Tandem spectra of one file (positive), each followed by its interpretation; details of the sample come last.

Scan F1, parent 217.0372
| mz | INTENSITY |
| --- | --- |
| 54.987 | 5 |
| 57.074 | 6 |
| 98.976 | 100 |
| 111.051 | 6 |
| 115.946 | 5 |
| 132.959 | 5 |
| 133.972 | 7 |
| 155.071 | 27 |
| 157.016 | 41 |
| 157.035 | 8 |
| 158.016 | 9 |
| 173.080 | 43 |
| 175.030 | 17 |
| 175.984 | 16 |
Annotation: Losses from the precursor: C2H4O2 to 157.016. No confident formula. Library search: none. RT = 8.6 min

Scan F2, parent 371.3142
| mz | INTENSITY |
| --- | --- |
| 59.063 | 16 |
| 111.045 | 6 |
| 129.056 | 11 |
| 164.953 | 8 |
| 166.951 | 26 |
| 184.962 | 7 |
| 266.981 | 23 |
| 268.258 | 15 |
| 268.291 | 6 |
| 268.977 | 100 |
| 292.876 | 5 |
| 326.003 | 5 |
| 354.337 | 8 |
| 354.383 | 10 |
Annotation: Ion formula probably C22H43O4+. A better scan would help confirm this. RT = 8.6 min

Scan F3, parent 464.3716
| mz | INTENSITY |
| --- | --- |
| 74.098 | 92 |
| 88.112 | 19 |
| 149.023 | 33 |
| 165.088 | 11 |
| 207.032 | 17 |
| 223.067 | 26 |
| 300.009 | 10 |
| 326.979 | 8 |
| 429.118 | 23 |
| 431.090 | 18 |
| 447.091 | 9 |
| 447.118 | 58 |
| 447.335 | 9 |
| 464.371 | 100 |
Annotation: Ion formula probably C28H50NO4+. A better scan would help confirm this. RT = 8.7 min

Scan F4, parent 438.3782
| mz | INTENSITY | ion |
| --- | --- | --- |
| 88.112 | 12 |  |
| 133.086 | 19 |  |
| 195.120 | 5 |  |
| 239.148 | 67 | C10H23O6+ |
| 256.970 | 5 |  |
| 257.228 | 3 |  |
| 257.969 | 5 |  |
| 285.177 | 5 |  |
| 397.289 | 18 |  |
| 403.261 | 4 |  |
| 415.301 | 7 |  |
| 421.328 | 11 |  |
| 421.356 | 18 |  |
| 438.380 | 100 | C23H52NO6+ (precursor) |
Annotation: Ion C23H52NO6+, likely [M+NH4]+ of C23H48O6; structure open. Likely class: Organooxygen compounds. A better scan would help confirm this. (p = 0.86). RT = 8.7 min.
Chance of each structure for C23H48O6 [M+NH4]+: 2-[2-[2-[2-(2-tridecoxyethoxy)ethoxy]ethoxy]ethoxy]ethanol, CCCCCCCCCCCCCOCCOCCOCCOCCOCCO: 0.16 | CCCCCCCCCCCC(C)OCCOCCOCCOCCOCCO (in silico): 0.07 | CC(C)CC(C)CCCC(C)CCOCCOCCOCCOCCOCCO: 0.03 | not listed: 0.74

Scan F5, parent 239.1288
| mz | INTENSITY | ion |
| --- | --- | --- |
| 59.051 | 16 |  |
| 77.041 | 13 |  |
| 89.063 | 5 |  |
| 91.055 | 8 | C7H7+ |
| 102.128 | 11 |  |
| 105.034 | 52 | C7H5O+ |
| 163.076 | 100 | C10H11O2+ loss of C3H8O2 |
| 163.113 | 7 |  |
| 180.977 | 6 |  |
| 221.013 | 5 |  |
| 221.122 | 8 |  |
| 221.152 | 8 |  |
| 222.152 | 16 |  |
| 239.129 | 36 | C13H19O4+ (precursor) |
Annotation: Ion C13H19O4+, likely [M+H]+ of C13H18O4; structure open. (p = 0.80). RT = 9.0 min

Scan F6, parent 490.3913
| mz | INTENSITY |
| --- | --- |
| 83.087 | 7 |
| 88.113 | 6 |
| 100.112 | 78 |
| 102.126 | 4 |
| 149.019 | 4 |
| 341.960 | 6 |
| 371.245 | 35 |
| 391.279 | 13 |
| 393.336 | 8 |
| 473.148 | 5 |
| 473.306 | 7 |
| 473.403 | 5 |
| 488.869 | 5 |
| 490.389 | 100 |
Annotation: Small ions: 100.112 C6H14N+, 88.113 C5H14N+. Ranked ion formulas (unconfirmed): C30H52NO4+, score 0.20. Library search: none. RT = 9.0 min

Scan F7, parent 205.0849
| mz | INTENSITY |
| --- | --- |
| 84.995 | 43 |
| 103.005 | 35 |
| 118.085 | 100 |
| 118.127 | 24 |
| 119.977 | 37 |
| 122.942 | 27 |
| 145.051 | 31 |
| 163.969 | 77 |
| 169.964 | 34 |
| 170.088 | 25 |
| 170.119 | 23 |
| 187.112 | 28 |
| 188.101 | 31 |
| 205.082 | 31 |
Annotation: Ion formula probably C12H13O3+. This spectrum alone may not be enough to confirm it. Much of the strong signal is not assigned to this ion. RT = 9.1 min

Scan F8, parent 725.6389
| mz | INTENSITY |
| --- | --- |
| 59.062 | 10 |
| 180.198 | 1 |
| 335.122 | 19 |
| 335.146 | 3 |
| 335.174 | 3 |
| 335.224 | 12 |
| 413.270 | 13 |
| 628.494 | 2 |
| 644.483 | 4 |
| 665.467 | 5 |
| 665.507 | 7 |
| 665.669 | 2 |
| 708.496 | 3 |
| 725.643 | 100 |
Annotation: Ion formula probably C43H85N2O6+. Another ion of the same compound would help confirm this. RT = 9.2 min

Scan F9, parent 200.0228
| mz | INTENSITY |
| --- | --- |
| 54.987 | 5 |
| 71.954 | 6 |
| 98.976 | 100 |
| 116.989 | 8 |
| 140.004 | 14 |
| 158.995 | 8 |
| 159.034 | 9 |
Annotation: Reads as calcium adduct ion (CaC6H10NO4+). (p = 0.80). RT = 9.6 min

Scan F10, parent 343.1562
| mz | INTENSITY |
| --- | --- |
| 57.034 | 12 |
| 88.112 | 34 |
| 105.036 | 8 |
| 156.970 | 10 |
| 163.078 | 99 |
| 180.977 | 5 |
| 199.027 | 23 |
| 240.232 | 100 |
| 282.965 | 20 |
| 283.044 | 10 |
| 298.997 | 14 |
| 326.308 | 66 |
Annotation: Small ions: 88.112 C5H14N+, 57.034 C3H5O+. No confident formula. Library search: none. RT = 9.6 min

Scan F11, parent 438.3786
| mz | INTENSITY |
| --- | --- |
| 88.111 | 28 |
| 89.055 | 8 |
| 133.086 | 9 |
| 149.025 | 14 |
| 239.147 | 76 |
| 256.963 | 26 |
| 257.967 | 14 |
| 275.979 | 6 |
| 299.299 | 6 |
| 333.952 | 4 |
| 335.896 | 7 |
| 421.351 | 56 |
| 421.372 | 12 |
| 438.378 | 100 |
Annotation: Ion formula probably C23H52NO6+. This spectrum alone may not be enough to confirm it. RT = 9.6 min

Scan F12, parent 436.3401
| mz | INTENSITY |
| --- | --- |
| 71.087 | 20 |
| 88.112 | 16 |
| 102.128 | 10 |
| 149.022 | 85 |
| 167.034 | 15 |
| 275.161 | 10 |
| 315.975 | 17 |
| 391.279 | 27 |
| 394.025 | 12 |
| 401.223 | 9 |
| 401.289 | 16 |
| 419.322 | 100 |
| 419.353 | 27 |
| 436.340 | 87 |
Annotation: Small ions: 102.128 C6H16N+, 88.112 C5H14N+. No confident formula. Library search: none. RT = 9.8 min

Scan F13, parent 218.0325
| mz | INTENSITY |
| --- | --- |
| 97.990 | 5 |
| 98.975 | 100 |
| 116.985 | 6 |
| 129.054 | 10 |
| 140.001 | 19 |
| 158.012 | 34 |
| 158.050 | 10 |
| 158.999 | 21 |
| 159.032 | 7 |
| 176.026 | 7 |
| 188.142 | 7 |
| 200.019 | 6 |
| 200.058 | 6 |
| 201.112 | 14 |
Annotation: Reads as calcium adduct ion (CaC6H12NO5+). (p = 0.62). RT = 10.0 min

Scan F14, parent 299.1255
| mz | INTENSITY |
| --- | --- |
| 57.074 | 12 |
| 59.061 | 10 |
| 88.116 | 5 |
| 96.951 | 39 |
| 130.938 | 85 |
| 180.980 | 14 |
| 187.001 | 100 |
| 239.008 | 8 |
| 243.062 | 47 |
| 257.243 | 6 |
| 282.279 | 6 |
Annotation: Losses from the precursor: C4H8 to 243.062. Small ions: 59.061 C2H7N2+. No confident formula. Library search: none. RT = 10.0 min

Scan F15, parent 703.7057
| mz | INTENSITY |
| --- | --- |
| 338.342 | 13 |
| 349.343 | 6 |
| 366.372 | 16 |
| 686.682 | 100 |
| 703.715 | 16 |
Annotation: Ranked ion formulas (unconfirmed): C46H91N2O2+, score 0.90. If C46H91N2O2+: assigned ions: 686.682 C46H88NO2+, 366.372 C24H48NO+, 338.342 C22H44NO+. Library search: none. RT = 10.1 min

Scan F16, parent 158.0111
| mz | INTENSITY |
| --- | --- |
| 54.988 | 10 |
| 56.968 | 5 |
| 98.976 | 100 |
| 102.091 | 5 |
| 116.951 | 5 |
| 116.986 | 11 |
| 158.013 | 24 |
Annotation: Likely inorganic or metal-containing ion. (p = 0.80). RT = 10.7 min

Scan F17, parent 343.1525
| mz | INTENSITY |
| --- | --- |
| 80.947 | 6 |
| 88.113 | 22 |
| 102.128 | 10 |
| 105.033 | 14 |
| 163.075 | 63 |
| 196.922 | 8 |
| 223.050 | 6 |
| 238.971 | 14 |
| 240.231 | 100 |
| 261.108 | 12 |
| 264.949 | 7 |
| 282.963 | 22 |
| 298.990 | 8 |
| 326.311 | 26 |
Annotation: Small ions: 102.128 C6H16N+, 88.113 C5H14N+. No confident formula. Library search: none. RT = 11.7 min

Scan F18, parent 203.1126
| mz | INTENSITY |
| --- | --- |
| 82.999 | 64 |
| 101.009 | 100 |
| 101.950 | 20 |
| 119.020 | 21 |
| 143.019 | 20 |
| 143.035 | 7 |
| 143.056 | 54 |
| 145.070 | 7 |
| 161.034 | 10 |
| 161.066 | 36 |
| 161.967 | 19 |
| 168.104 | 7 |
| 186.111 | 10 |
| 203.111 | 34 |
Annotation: Losses from the precursor: C3H6 to 161.066. No confident formula. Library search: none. RT = 12.1 min

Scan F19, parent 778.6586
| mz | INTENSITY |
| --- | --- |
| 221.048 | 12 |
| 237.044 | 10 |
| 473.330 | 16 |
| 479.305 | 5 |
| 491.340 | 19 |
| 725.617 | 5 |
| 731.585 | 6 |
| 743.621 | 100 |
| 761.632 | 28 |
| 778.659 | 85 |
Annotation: Losses from the precursor: NH3 to 761.632, H2O + NH3 to 743.621. No confident formula. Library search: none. RT = 13.2 min

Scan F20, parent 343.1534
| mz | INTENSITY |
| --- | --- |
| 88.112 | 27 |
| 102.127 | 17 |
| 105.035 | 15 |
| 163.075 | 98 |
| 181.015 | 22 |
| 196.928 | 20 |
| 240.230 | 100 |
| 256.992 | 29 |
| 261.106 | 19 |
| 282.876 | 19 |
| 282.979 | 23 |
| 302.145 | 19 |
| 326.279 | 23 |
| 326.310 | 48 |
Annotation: Small ions: 102.127 C6H16N+, 88.112 C5H14N+. No confident formula. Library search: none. RT = 16.8 min

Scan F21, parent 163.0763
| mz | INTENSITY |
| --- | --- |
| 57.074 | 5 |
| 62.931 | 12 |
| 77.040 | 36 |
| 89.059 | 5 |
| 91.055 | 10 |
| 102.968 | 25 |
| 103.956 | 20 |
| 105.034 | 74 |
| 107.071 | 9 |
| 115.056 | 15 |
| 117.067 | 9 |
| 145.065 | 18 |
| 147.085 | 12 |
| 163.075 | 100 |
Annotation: Losses from the precursor: H2O to 145.065. Small ions: 91.055 C7H7+. No confident formula. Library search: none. RT = 17.1 min

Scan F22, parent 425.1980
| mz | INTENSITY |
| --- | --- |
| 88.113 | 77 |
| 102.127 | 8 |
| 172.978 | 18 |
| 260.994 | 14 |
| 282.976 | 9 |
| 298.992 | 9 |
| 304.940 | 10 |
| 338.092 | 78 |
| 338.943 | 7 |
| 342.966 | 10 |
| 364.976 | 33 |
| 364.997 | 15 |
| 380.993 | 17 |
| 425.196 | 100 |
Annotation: Small ions: 102.127 C6H16N+, 88.113 C5H14N+. No confident formula. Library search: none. RT = 17.8 min

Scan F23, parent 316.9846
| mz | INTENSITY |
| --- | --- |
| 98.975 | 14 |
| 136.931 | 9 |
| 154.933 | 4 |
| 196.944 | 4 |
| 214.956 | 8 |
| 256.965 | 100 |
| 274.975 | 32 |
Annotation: Likely inorganic or metal-containing ion. (p = 0.80). RT = 18.6 min

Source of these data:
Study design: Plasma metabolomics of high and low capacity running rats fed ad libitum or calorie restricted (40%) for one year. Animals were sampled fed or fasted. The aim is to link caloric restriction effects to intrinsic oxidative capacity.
Method: reversed phase LC-QTOF
Material: lipid standards
Run type: standard
Dataset: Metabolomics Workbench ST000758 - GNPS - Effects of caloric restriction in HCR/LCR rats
Tags: Metabolomics Workbench, ST000758, MS analysis
